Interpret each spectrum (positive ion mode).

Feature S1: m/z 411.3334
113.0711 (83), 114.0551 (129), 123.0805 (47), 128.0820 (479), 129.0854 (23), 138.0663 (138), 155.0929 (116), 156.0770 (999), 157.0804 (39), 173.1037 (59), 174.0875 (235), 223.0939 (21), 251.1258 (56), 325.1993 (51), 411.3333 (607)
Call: Best ion formula, uncertain: C22H43N4O3+. (p = 0.53). Observed at 7.3 min.
Peaks: 113.0711 = C5H9N2O+; 114.0551 = C5H8NO2+; 123.0805 = C8H11O+; 128.0820 = C5H10N3O+; 138.0663 = C6H8N3O+; 155.0929 = C6H11N4O+; 156.0770 = C6H10N3O2+; 173.1037 = C6H13N4O2+; 174.0875 = C6H12N3O3+; 411.3333 = precursor

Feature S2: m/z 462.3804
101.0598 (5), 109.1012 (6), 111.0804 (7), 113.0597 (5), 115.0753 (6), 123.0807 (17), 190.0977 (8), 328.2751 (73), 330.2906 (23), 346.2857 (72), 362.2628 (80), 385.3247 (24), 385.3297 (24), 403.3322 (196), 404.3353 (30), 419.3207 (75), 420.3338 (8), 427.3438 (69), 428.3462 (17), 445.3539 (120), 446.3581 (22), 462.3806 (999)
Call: Likely formula C26H47N5O2 ([M+H]+, ion C26H48N5O2+). (p = 0.79). Observed at 7.3 min.
Peaks: 123.0807 = C8H11O+; 190.0977 = C10H12N3O+; 328.2751 = C21H34N3+; 330.2906 = C21H36N3+; 346.2857 = C21H36N3O+; 403.3322 = C25H43N2O2+; 420.3338 = C23H42N5O2+; 427.3438 = C26H43N4O+; 445.3539 = C26H45N4O2+; 462.3806 = precursor
Possible structures for C26H47N5O2 [M+H]+ (probability): CCCCCCCCC(CCCCC)CCC(NC1=NC=CC1)C(=CC(=O)O)CN=C(N)N (0.05); CCCCCCCCC(CCC(C)C)CCC(NC1=NC=CC1)C(=CC(=O)O)CN=C(N)N (0.05); none of these (0.90)

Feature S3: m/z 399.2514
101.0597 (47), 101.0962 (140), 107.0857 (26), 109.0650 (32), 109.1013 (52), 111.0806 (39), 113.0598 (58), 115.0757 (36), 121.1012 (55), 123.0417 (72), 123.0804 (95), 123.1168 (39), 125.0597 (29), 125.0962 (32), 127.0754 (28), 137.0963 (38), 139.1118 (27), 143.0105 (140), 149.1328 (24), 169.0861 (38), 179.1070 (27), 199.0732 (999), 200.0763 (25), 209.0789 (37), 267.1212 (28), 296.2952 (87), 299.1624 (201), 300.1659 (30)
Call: Likely Tri(butoxyethyl)phosphate, CCCCOCCOP(=O)(OCCOCCCC)OCCOCCCC (C18H39O7P, [M+H]+). (p = 0.90). Observed at 7.5 min.
Peaks: 101.0597 = C5H9O2+; 101.0962 = C6H13O+ (*CCOCCCC); 109.1013 = C8H13+; 113.0598 = C6H9O2+; 121.1012 = C9H13+; 123.0804 = C8H11O+; 143.0105 = C2H8O5P+; 199.0732 = C6H16O5P+; 299.1624 = C12H28O6P+ (*OP(=O)(OCCOCCCC)OCCOCCCC)
Possible structures for C18H39O7P [M+H]+ (probability): Tri(butoxyethyl)phosphate, CCCCOCCOP(=O)(OCCOCCCC)OCCOCCCC (0.90); none of these (0.10)

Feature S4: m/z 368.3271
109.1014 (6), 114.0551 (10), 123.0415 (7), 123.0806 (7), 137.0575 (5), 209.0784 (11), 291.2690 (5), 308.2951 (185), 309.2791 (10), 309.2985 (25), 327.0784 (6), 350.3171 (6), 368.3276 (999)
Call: Candidate ion formulas, none certain: C21H42N3O2+ 0.87. Top candidate: [M+H]+ of C21H41N3O2. Assuming C21H42N3O2+: fragment formulas: 309.2791 C20H37O2+, 308.2951 C20H38NO+, 114.0551 C5H8NO2+. Observed at 7.6 min.

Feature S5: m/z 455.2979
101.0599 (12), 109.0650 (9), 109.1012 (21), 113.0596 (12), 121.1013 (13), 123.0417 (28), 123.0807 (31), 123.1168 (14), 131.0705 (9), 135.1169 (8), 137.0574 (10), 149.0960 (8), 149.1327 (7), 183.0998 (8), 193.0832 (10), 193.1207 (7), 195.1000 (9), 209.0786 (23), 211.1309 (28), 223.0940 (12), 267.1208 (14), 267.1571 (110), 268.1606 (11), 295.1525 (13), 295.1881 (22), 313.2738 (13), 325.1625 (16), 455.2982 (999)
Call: Best ion formula, uncertain: C23H44NaO7+. (p = 0.82). Observed at 7.7 min.
Peaks: 101.0599 = C5H9O2+; 109.0650 = C7H9O+; 109.1012 = C8H13+; 113.0596 = C6H9O2+; 121.1013 = C9H13+; 123.0417 = C5H8NaO2+; 123.0807 = C8H11O+; 123.1168 = C9H15+; 131.0705 = C6H11O3+; 135.1169 = C10H15+; 137.0574 = C6H10NaO2+; 149.0960 = C10H13O+; 149.1327 = C11H17+; 183.0998 = C8H16NaO3+; 193.0832 = C9H14NaO3+; 193.1207 = C10H18NaO2+; 195.1000 = C9H16NaO3+; 209.0786 = C9H14NaO4+; 211.1309 = C10H20NaO3+; 223.0940 = C10H16NaO4+; 267.1208 = C12H20NaO5+; 267.1571 = C13H24NaO4+; 295.1525 = C14H24NaO5+; 295.1881 = C15H28NaO4+; 313.2738 = C19H37O3+; 325.1625 = C15H26NaO6+; 455.2982 = precursor

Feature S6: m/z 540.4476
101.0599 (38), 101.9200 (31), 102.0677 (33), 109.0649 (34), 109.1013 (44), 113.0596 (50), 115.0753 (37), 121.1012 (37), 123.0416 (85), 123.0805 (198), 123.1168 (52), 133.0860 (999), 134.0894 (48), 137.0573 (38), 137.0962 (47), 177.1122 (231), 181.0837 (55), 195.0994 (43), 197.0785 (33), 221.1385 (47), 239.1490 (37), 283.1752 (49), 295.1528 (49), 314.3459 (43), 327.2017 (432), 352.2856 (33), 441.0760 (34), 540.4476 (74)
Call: Likely formula C28H58O8 ([M+NH4]+, ion C28H62NO8+). (p = 0.81). Observed at 7.8 min.
Peaks: 109.1013 = C8H13+; 113.0596 = C6H9O2+; 123.0805 = C8H11O+; 123.1168 = C9H15+; 137.0962 = C9H13O+; 283.1752 = C12H27O7+; 327.2017 = C14H31O8+; 540.4476 = precursor
Possible structures for C28H58O8 [M+NH4]+ (probability): CCCCCCCCCCCCCCOCCOCCOCCOCCOCCOCCOCCO (0.51); CCCCCCCCCCCCC(C)OCCOCCOCCOCCOCCOCCOCCO (in silico) (0.03); none of these (0.46)

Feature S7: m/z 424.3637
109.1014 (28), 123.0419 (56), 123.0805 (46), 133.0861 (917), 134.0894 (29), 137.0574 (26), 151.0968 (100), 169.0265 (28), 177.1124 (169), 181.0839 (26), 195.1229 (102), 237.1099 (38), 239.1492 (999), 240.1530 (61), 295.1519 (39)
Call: [M+NH4]+ of C22H46O6; probably Laureth-5, CCCCCCCCCCCCOCCOCCOCCOCCOCCO or a near isomer. Class: Organooxygen compounds. (p = 0.79). Observed at 7.8 min.
Peaks: 123.0805 = C8H11O+; 151.0968 = C6H15O4+; 195.1229 = C8H19O5+; 239.1492 = C10H23O6+
Possible structures for C22H46O6 [M+NH4]+ (probability): Laureth-5, CCCCCCCCCCCCOCCOCCOCCOCCOCCO (0.44); CCCCCCCCCCC(C)OCCOCCOCCOCCOCCO (0.17); CCCCCCCCCC(CC)OCCOCCOCCOCCOCCO (0.04); CCCCCCCC(CCCC)OCCOCCOCCOCCOCCO (0.03); none of these (0.32)

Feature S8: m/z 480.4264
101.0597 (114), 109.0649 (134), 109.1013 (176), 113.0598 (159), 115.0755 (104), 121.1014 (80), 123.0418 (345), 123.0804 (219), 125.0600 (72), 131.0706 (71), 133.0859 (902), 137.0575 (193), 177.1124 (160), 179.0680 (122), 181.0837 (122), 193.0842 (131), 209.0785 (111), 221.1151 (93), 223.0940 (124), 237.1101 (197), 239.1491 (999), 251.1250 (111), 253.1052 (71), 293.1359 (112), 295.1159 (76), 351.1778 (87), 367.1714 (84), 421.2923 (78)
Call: Best ion formula, uncertain: C26H58NO6+. This spectrum alone may not be enough to confirm it. (p = 0.56). Observed at 8.3 min.
Peaks: 101.0597 = C5H9O2+; 109.0649 = C7H9O+; 109.1013 = C8H13+; 113.0598 = C6H9O2+; 115.0755 = C6H11O2+; 121.1014 = C9H13+; 123.0804 = C8H11O+; 125.0600 = C7H9O2+; 131.0706 = C6H11O3+; 239.1491 = C10H23O6+

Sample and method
Organism: Pseudomonas sp. GV058
Acquired on: Q Exactive
This injection: strain: Pseudomonas sp. GV058; extract: methanol-water (1:1); medium: R2A; material: culture supernatant; method: C18 reverse phase, positive mode, Q Exactive
Data set: Populus trees 153 microbial isolates
